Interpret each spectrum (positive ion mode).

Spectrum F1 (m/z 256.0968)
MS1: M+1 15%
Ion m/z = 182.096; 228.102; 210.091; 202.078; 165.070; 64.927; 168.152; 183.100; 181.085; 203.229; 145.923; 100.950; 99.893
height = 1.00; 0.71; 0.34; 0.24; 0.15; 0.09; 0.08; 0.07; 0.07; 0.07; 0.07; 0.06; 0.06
C15H14NO3+; most likely C15H13NO3 as [M+H]+. No structure assigned. tR 8.8 min. CE 25.
Peaks:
  228.102 C14H14NO2+
  210.091 C14H12NO+
  182.096 C13H12N+
  165.070 C13H9+
Possible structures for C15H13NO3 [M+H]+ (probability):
  O=Cc1ccc2n1C(Cc1ccccc1)C(=O)OC2: 0.16
  not listed: 0.84

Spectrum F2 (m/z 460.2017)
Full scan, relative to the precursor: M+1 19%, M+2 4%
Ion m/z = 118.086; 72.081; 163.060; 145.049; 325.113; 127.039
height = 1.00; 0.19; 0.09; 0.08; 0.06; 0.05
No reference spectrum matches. Tentative formulas, best first: C17H34NO13+ 0.88. Under C17H34NO13+: peaks explained: 325.113 C12H21O10+, 163.060 C6H11O5+, 145.049 C6H9O4+, 127.039 C6H7O3+. tR 2.1 min. CE 25.

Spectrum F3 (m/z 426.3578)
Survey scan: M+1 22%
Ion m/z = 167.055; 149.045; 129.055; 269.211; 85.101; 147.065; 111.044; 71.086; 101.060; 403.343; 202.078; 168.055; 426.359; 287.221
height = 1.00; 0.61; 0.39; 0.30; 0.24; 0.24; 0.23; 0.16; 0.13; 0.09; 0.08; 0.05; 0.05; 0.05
Reads as siloxane background ion. tR 9.3 min. CE 25.

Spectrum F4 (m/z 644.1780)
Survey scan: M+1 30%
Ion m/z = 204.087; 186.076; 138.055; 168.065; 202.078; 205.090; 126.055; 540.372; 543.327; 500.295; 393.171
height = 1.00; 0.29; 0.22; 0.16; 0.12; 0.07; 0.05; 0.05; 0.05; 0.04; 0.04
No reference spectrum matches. Tentative formulas, best first: C29H37NNaO10P2+ 0.19. Fragments with one fitting formula: 168.065 C8H10NO3+, 138.055 C7H8NO2+. tR 2.7 min. CE 25.

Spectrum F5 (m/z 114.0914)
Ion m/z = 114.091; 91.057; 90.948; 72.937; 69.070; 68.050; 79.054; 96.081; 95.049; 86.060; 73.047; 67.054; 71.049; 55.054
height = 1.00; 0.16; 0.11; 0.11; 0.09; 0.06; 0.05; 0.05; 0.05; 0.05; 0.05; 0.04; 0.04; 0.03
C6H12NO+; most likely C6H11NO as [M+H]+. No structure assigned. The spectrum may be mixed. tR 3.8 min. CE 25.

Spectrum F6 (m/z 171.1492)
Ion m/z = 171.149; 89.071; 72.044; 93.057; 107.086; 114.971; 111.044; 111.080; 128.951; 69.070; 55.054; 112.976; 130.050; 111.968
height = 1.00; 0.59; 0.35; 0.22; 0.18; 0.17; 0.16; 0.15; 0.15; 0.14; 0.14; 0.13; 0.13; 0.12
Ion formula probably C9H19N2O+. The spectrum may be mixed. tR 2.4 min. CE 25.
Peaks:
  171.149 C9H19N2O+ (precursor)
  111.080 C7H11O+
  107.086 C8H11+
  93.057 C6H7N+•
  89.071 C3H9N2O+
  72.044 C3H6NO+
  69.070 C5H9+
  55.054 C4H7+

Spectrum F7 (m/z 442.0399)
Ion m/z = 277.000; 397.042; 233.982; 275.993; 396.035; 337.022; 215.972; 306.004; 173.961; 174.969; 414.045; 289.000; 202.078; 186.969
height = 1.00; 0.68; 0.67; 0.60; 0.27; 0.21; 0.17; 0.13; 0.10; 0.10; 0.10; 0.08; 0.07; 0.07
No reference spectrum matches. Tentative formulas, best first: C12H16N3O13S+ 0.42; C12H18N3O11P2+ 0.09. Mass differences fit CH2O2 to 396.035. tR 2.3 min. CE 25.

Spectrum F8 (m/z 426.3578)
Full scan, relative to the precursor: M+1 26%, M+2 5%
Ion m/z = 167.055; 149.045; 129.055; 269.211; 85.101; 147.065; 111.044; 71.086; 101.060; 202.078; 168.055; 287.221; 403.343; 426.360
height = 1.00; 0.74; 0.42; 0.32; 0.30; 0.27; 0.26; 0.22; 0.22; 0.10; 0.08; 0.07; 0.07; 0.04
Reads as siloxane background ion. tR 7.6 min. CE 25.

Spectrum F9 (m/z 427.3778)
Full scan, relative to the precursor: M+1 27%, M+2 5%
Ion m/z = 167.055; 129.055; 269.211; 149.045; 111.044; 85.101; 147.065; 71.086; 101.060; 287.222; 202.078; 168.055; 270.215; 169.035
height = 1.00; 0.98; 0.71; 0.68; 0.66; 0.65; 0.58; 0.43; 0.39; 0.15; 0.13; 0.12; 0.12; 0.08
C26H51O4+; most likely C26H50O4 as [M+H]+. No structure assigned. tR 5.9 min. CE 25.
Peaks:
  287.222 C16H31O4+
  269.211 C16H29O3+
  147.065 C6H11O4+
  129.055 C6H9O3+
  111.044 C6H7O2+
  101.060 C5H9O2+
  85.101 C6H13+
  71.086 C5H11+
Possible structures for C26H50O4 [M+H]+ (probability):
  bis(8-methylnonyl) hexanedioate, CC(C)CCCCCCCOC(=O)CCCCC(=O)OCCCCCCCC(C)C: 0.21
  didecyl hexanedioate, CCCCCCCCCCOC(=O)CCCCC(=O)OCCCCCCCCCC: 0.05
  CC(C)CCCC(C)CCOC(=O)CCCCC(=O)OCCC(C)CCCC(C)C (in silico): 0.04
  bis(5-methyl-2-propan-2-ylhexyl) hexanedioate, CC(C)CCC(COC(=O)CCCCC(=O)OCC(CCC(C)C)C(C)C)C(C)C: 0.04
  bis(2-ethyloctyl) hexanedioate, CCCCCCC(CC)COC(=O)CCCCC(=O)OCC(CC)CCCCCC: 0.04
  not listed: 0.62

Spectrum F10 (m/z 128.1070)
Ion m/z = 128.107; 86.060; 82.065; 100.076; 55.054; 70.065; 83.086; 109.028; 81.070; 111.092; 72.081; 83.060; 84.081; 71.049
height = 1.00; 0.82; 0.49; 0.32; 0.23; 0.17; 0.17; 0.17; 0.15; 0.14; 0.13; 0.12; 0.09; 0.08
C7H14NO+; most likely C7H13NO as [M+H]+. No structure assigned. The spectrum may be mixed. tR 1.0 min. CE 25.
Peaks:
  128.107 C7H14NO+ (precursor)
  100.076 C5H10NO+
  86.060 C4H8NO+
  84.081 C5H10N+
  83.086 C6H11+
  82.065 C5H8N+
  81.070 C6H9+
  72.081 C4H10N+
  71.049 C4H7O+
  70.065 C4H8N+
  55.054 C4H7+

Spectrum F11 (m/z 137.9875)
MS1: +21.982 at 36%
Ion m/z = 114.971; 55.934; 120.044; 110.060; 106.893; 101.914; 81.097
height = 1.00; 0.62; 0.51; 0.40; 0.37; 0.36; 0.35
Reads as inorganic or metal-containing ion. tR 14.6 min. CE 25.

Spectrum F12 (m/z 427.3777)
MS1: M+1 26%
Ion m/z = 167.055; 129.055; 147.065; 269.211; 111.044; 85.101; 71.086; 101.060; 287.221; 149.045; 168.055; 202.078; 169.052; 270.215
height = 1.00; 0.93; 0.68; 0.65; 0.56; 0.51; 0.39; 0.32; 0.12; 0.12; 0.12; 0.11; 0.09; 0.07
C26H51O4+; most likely C26H50O4 as [M+H]+. No structure assigned. tR 3.5 min. CE 25.
Peaks:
  287.221 C16H31O4+
  269.211 C16H29O3+
  147.065 C6H11O4+
  129.055 C6H9O3+
  111.044 C6H7O2+
  101.060 C5H9O2+
  85.101 C6H13+
  71.086 C5H11+
Possible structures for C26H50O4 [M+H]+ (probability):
  bis(8-methylnonyl) hexanedioate, CC(C)CCCCCCCOC(=O)CCCCC(=O)OCCCCCCCC(C)C: 0.21
  didecyl hexanedioate, CCCCCCCCCCOC(=O)CCCCC(=O)OCCCCCCCCCC: 0.05
  CC(C)CCCC(C)CCOC(=O)CCCCC(=O)OCCC(C)CCCC(C)C (in silico): 0.04
  bis(5-methyl-2-propan-2-ylhexyl) hexanedioate, CC(C)CCC(COC(=O)CCCCC(=O)OCC(CCC(C)C)C(C)C)C(C)C: 0.04
  bis(2-ethyloctyl) hexanedioate, CCCCCCC(CC)COC(=O)CCCCC(=O)OCC(CC)CCCCCC: 0.04
  not listed: 0.62

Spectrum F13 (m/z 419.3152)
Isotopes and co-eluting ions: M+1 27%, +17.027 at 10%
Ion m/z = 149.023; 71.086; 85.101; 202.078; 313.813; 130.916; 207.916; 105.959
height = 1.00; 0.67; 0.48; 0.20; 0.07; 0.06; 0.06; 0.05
[M+H]+ of C26H42O4; probably Diisononyl phthalate, CC(C)CCCCCCOC(=O)c1ccccc1C(=O)OCCCCCCC(C)C or a near isomer. tR 11.4 min. CE 25.
Peaks:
  149.023 C8H5O3+
  85.101 C6H13+
  71.086 C5H11+
Possible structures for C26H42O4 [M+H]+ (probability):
  Diisononyl phthalate, CC(C)CCCCCCOC(=O)c1ccccc1C(=O)OCCCCCCC(C)C: 0.21
  Bis(3,5,5-trimethylhexyl) phthalate, CC(CCOC(=O)c1ccccc1C(=O)OCCC(C)CC(C)(C)C)CC(C)(C)C: 0.09
  bis(2,4-dimethylheptyl) benzene-1,2-dicarboxylate, CCCC(C)CC(C)COC(=O)c1ccccc1C(=O)OCC(C)CC(C)CCC: 0.05
  Dinonyl phthalate, CCCCCCCCCOC(=O)c1ccccc1C(=O)OCCCCCCCCC: 0.04
  not listed: 0.61

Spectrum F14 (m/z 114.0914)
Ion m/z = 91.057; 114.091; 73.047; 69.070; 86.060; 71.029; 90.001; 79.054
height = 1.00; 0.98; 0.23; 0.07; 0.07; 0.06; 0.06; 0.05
Composition C6H12NO+; not identified further. Much of the strong signal is not assigned to this ion. The spectrum may be mixed. tR 13.1 min. CE 25.

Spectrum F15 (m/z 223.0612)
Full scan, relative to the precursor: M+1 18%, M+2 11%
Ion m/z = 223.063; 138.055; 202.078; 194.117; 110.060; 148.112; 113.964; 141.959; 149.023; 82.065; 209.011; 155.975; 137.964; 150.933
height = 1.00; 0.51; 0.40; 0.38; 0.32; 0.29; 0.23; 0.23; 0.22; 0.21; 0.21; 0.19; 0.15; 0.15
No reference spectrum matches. No formula scored well. Fragments with one fitting formula: 82.065 C5H8N+. tR 8.8 min. CE 25.

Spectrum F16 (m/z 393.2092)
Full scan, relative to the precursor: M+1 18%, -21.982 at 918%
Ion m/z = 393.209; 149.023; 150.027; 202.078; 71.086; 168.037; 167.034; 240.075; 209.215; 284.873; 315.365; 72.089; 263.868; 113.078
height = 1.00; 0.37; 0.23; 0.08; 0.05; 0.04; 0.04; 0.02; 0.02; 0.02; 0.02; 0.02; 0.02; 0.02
Likely Octaethylene glycol, OCCOCCOCCOCCOCCOCCOCCOCCO (C16H34O9, [M+Na]+). Another ion of the same compound would help confirm this. tR 11.7 min. CE 25.
Peaks:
  393.209 C16H34NaO9+ (precursor)
  167.034 C8H7O4+
  149.023 C8H5O3+
  71.086 C5H11+

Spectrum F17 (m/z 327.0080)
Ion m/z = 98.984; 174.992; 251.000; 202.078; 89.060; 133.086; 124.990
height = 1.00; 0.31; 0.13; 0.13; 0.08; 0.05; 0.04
Ion formula probably C9H19Cl3O4P+. The spectrum may be mixed. tR 15.6 min. CE 25.
Possible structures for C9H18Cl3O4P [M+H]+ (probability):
  Tris(2-chloropropyl) phosphate, CC(Cl)COP(=O)(OCC(C)Cl)OCC(C)Cl: 0.19
  Tris(1-chloro-2-propyl)phosphate, CC(CCl)OP(=O)(OC(C)CCl)OC(C)CCl: 0.17
  bis(1-chloropropan-2-yl) 2-chloropropyl phosphate, CC(Cl)COP(=O)(OC(C)CCl)OC(C)CCl: 0.06
  1-chloropropan-2-yl bis(2-chloropropyl) phosphate, CC(Cl)COP(=O)(OCC(C)Cl)OC(C)CCl: 0.04
  Tris(3-chloropropyl) phosphate, O=P(OCCCCl)(OCCCCl)OCCCCl: 0.04
  not listed: 0.50

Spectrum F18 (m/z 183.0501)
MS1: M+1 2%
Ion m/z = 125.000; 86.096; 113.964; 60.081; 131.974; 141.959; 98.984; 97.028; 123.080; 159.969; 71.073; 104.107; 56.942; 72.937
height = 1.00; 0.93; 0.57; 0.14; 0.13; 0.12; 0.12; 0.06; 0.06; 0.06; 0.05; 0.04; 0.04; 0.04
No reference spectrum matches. No formula scored well. tR 1.7 min. CE 25.

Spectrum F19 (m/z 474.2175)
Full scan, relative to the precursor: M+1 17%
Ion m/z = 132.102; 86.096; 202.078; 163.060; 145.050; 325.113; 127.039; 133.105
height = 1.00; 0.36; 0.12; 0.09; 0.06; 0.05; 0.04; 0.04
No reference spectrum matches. Tentative formulas, best first: C18H36NO13+ 0.77. Under C18H36NO13+: main product ions: 325.113 C12H21O10+, 163.060 C6H11O5+, 145.050 C6H9O4+, 127.039 C6H7O3+. tR 3.5 min. CE 25.

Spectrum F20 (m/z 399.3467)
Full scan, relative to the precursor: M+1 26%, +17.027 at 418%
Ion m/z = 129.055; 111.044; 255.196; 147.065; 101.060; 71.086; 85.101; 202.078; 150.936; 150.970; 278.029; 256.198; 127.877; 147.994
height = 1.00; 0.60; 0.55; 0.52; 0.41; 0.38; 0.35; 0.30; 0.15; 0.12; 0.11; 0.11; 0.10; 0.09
C24H47O4+; most likely C24H46O4 as [M+H]+. No structure assigned. Likely class: Fatty Acyls. tR 14.8 min. CE 25.
Peaks:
  255.196 C15H27O3+
  147.065 C6H11O4+
  129.055 C6H9O3+
  111.044 C6H7O2+
  101.060 C5H9O2+
  85.101 C6H13+
  71.086 C5H11+
Possible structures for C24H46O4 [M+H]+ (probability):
  bis(7-methyloctyl) hexanedioate, CC(C)CCCCCCOC(=O)CCCCC(=O)OCCCCCCC(C)C: 0.21
  bis(3,5,5-trimethylhexyl) hexanedioate, CC(CCOC(=O)CCCCC(=O)OCCC(C)CC(C)(C)C)CC(C)(C)C: 0.05
  not listed: 0.74

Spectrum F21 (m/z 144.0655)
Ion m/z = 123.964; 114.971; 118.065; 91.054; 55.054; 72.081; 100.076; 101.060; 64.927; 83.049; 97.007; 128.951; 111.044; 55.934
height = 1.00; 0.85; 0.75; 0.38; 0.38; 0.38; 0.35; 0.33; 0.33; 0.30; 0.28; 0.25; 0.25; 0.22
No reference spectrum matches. No formula scored well. Mass differences fit HNCO to 101.060, CO2 to 100.076. Fragments with one fitting formula: 111.044 C6H7O2+, 101.060 C5H9O2+, 100.076 C5H10NO+, 91.054 C7H7+, 83.049 C5H7O+, 72.081 C4H10N+, 55.054 C4H7+. The spectrum may be mixed. tR 11.0 min. CE 25.

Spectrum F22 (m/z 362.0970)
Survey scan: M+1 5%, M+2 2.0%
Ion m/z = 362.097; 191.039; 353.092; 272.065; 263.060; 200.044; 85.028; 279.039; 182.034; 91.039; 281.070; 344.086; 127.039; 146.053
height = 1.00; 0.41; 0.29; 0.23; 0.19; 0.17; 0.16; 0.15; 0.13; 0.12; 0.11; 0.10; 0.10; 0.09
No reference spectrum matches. No formula scored well. Mass differences fit H2O to 344.086, C6H10O5 to 200.044, C6H12O6 to 182.034. Fragments with one fitting formula: 127.039 C6H7O3+, 91.039 C3H7O3+, 85.028 C4H5O2+. tR 2.3 min. CE 25.

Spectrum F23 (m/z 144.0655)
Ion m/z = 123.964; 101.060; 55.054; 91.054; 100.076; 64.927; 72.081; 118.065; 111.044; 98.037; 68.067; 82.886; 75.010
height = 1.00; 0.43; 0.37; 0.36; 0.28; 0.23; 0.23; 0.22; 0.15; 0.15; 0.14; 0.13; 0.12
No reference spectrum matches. No formula scored well. Mass differences fit HNCO to 101.060. Fragments with one fitting formula: 111.044 C6H7O2+, 101.060 C5H9O2+, 100.076 C5H10NO+, 91.054 C7H7+, 72.081 C4H10N+, 55.054 C4H7+. The spectrum may be mixed. tR 14.3 min. CE 25.

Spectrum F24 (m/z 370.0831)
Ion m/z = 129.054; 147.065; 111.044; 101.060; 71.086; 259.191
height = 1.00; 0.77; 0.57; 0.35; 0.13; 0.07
Probably not a sample metabolite as such: magnesium adduct ion, MgC10H20NO12+. The spectrum may be mixed. tR 3.9 min. CE 25.

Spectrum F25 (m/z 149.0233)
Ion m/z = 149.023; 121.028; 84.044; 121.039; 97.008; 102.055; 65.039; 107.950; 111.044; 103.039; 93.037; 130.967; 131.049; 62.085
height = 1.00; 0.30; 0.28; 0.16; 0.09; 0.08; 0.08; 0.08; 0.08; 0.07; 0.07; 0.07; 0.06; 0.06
Composition C8H5O3+; not identified further. The spectrum may be mixed. tR 4.6 min. CE 25.

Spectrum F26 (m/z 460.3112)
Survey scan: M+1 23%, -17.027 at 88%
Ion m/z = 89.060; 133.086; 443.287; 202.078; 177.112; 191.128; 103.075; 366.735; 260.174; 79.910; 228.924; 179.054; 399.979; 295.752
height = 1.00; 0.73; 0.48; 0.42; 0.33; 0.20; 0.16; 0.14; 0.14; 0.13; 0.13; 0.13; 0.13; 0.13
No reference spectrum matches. No formula scored well. Fragments with one fitting formula: 133.086 C6H13O3+, 103.075 C5H11O2+, 89.060 C4H9O2+. tR 13.0 min. CE 25.

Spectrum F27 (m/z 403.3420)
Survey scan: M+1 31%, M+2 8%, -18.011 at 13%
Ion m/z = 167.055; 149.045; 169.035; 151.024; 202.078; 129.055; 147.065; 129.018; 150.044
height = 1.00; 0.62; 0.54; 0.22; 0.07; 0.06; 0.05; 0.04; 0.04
Reads as siloxane background ion. tR 4.2 min. CE 25.

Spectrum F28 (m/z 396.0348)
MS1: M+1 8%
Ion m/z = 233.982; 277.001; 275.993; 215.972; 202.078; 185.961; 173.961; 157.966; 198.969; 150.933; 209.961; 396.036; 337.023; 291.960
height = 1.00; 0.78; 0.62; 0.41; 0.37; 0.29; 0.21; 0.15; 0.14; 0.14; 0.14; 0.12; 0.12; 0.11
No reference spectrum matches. Tentative formulas, best first: C11H16N3O9P2+ 0.69. Top candidate: [M+H]+ of C11H15N3O9P2. Under C11H16N3O9P2+: peaks explained: 275.993 C7H8N3O5P2+, 233.982 C5H6N3O4P2+, 215.972 C5H4N3O3P2+. Mass differences fit C6H10O5 to 233.982, C6H12O6 to 215.972. tR 2.4 min. CE 25.

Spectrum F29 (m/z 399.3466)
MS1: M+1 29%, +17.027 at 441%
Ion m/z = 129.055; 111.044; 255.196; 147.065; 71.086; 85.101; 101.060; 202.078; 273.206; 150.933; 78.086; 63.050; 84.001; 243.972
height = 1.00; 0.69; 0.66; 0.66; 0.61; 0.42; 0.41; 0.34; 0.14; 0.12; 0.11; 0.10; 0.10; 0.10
C24H47O4+; most likely C24H46O4 as [M+H]+. No structure assigned. tR 10.7 min. CE 25.
Peaks:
  273.206 C15H29O4+
  255.196 C15H27O3+
  147.065 C6H11O4+
  129.055 C6H9O3+
  111.044 C6H7O2+
  101.060 C5H9O2+
  85.101 C6H13+
  71.086 C5H11+
Possible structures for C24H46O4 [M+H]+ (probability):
  bis(7-methyloctyl) hexanedioate, CC(C)CCCCCCOC(=O)CCCCC(=O)OCCCCCCC(C)C: 0.21
  bis(3,5,5-trimethylhexyl) hexanedioate, CC(CCOC(=O)CCCCC(=O)OCCC(C)CC(C)(C)C)CC(C)(C)C: 0.05
  not listed: 0.74

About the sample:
Source: Homo sapiens
MS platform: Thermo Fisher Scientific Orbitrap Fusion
Extract: methanol
Material: breast milk
Clinical group: maternal vitamin D sufficient (25-D >45 ng/mL)
Run details: sample source: Maternal Breast Milk MS Ionization; chromatography: Reversed phase; Phenomenex Luna C18 (100 mm x 1 mm, 3-micron, 100 angstrom Pore); vitamin d status: High
Study: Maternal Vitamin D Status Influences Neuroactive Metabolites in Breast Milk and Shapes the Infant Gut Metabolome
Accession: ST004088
